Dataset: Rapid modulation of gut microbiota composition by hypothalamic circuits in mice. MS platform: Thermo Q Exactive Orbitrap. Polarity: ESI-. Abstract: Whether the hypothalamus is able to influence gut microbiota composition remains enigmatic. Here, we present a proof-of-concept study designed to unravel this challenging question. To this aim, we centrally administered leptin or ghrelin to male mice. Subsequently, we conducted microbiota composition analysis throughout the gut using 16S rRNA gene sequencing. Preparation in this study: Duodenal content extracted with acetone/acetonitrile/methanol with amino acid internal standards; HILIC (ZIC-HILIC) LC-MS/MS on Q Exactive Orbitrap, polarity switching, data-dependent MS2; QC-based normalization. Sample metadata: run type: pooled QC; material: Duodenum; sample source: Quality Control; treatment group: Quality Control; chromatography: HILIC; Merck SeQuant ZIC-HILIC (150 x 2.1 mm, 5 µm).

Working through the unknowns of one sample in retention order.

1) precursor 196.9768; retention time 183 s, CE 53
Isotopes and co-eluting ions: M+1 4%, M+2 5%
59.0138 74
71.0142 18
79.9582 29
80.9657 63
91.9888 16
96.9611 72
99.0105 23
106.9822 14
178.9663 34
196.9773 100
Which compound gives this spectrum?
Precursor loses H2O to 178.9663.

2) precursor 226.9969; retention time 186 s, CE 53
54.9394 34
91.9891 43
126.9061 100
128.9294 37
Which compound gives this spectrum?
Likely inorganic or metal-containing ion. (p = 0.65)

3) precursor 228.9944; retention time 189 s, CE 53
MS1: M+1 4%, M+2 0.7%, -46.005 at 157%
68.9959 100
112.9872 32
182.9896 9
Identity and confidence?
Tentative composition C4H3F6O4-. (p = 0.84).
Annotated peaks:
- 68.9959: CF3-
- 182.9896: C3HF6O2- (loss of CH2O2)

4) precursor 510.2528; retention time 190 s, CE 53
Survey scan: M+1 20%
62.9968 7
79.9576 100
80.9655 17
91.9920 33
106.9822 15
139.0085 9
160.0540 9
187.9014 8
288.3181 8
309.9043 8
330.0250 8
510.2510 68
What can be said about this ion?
Formula candidates: C18H46N3O7P2S- (68% of fragment height).

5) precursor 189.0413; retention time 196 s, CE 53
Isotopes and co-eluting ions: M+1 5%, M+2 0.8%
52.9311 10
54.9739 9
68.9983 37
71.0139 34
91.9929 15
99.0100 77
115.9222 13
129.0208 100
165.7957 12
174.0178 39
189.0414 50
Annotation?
Precursor loses C2H4O2 to 129.0208.

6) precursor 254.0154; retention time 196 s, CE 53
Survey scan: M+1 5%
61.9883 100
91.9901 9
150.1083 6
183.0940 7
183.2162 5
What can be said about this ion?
Formula candidates: C7H12NO5S2- (64% of fragment height).

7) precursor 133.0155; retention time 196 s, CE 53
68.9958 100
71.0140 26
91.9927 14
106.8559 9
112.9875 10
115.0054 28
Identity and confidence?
Tentative composition C5HN4O-. This scan alone may not settle the call. Some main peaks are unassigned, so the spectrum may be mixed. The spectrum may be mixed.

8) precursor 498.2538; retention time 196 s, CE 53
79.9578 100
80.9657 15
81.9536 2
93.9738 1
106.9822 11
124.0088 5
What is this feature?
Ion C25H40NO7S-, likely [M-H]- of C25H41NO7S; structure open. (p = 0.72) The spectrum may be mixed.
Structure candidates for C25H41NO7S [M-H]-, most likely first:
- CC(CC(=O)NCCS(=O)(=O)O)C1CCC2C3C(=O)CC4CC(O)CCC4(C)C3CC(O)C12C (in silico) (12%)
- other (88%)
Annotated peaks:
- 80.9657: HO3S-

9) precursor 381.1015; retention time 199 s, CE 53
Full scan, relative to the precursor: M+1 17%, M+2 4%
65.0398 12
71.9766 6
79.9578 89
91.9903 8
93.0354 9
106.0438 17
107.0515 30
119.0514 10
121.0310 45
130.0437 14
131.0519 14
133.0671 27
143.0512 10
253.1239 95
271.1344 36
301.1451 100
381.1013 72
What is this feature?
Tentatively Enterodiol sulfate, O=S(=O)(O)Oc1cccc(CC(CO)C(CO)Cc2cccc(O)c2)c1 (C18H22O7S, [M-H]-). Likely class: Dibenzylbutane lignans. (p = 0.54).
Structure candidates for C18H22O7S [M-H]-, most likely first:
- Enterodiol sulfate, O=S(=O)(O)Oc1cccc(CC(CO)C(CO)Cc2cccc(O)c2)c1 (54%)
- other (46%)
Annotated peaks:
- 65.0398: C5H5-
- 93.0354: C6H5O-
- 143.0512: C10H7O-
- 253.1239: C17H17O2-
- 271.1344: C17H19O3-
- 301.1451: C18H21O4- (loss of SO3)
- 381.1013: precursor

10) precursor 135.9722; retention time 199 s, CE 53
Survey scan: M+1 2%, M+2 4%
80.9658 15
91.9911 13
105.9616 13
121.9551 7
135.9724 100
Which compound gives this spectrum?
Likely inorganic or metal-containing ion. (p = 0.80)

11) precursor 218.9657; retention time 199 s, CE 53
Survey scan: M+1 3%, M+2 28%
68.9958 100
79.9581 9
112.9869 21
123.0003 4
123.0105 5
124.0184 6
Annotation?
Tentative composition C3H2ClF6O2-. This scan alone may not settle the call. (p = 0.83).
Annotated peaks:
- 68.9958: CF3-

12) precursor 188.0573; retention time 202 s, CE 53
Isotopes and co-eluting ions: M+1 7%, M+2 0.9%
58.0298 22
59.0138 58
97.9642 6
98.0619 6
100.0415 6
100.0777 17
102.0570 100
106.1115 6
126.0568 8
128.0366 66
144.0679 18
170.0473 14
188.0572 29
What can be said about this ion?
Precursor loses CO2 to 144.0679, C2H4O2 to 128.0366, C3H2O3 to 102.0570, C5H7NO3 to 59.0138.

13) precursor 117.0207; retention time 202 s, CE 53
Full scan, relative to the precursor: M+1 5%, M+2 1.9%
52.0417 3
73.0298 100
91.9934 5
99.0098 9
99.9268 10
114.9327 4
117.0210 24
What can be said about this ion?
Precursor loses CO2 to 73.0298.

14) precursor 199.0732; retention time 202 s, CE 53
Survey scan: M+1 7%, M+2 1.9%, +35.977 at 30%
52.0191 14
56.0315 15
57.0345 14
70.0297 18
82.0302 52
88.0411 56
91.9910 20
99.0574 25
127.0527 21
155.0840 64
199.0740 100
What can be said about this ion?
Tentative composition C8H11N2O4-. (p = 0.83).
Annotated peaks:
- 52.0191: C3H2N-
- 57.0345: C3H5O-
- 70.0297: C3H4NO-
- 82.0302: C4H4NO-
- 88.0411: C3H6NO2-
- 99.0574: C4H7N2O-
- 199.0740: precursor

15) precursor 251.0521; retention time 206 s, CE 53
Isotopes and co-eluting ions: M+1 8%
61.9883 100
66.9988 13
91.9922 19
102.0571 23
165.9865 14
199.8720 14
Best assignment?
Formula candidates: C7H11N2O8- (45% of fragment height).

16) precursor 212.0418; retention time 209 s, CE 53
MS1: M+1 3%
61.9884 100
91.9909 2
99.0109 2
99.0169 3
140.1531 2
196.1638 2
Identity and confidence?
Formula candidates: C6H14NO3S2- (66% of fragment height).
